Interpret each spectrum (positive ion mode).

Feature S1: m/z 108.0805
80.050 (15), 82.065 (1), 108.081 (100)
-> Composition C7H10N+; not identified further. This scan alone may not settle the call. (p = 0.98). Observed at 12.7 min.
Chance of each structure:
- 3-ethylpyridine, CCc1cccnc1 as [M+H]+: 0.09
- 1-ethylpyridin-1-ium, CC[n+]1ccccc1 as [M]+: 0.04
- something else: 0.87
Fragment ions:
- 108.081 C7H10N+ (precursor)
- 82.065 C5H8N+ (C2H2 lost)
- 80.050 C5H6N+ (C2H4 lost)

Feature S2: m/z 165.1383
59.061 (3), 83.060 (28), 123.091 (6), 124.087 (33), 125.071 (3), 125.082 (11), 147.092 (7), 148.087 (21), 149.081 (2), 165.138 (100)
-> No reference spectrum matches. No confident formula. Mass differences fit C3H6 to 123.091. Fragments with one fitting formula: 123.091 C7H11N2+, 83.060 C4H7N2+, 59.061 C2H7N2+. Observed at 12.7 min.

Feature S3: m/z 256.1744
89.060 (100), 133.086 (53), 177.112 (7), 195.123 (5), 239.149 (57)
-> Tentatively pentaethylene glycol, OCCOCCOCCOCCOCCO (C10H22O6, [M+NH4]+). Likely class: Organooxygen compounds. (p = 0.51). Observed at 12.8 min.
Chance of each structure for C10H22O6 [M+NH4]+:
- pentaethylene glycol, OCCOCCOCCOCCOCCO: 0.51
- something else: 0.49
Fragment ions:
- 239.149 C10H23O6+ (NH3 lost)
- 195.123 C8H19O5+ (C2H7NO lost)
- 177.112 C8H17O4+ (C2H9NO2 lost)
- 133.086 C6H13O3+ (C4H13NO3 lost)
- 89.060 C4H9O2+ (C6H17NO4 lost)

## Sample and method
Organism: Homo sapiens
Mass spectrometer: Q Exactive
Study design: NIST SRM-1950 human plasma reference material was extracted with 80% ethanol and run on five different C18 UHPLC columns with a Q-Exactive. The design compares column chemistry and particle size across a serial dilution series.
Dose: dilution factor 1
Extract: 80% ethanol
Material: serum (NIST SRM 1950)
Method: Luna 1.6 um C18 Polar
Study: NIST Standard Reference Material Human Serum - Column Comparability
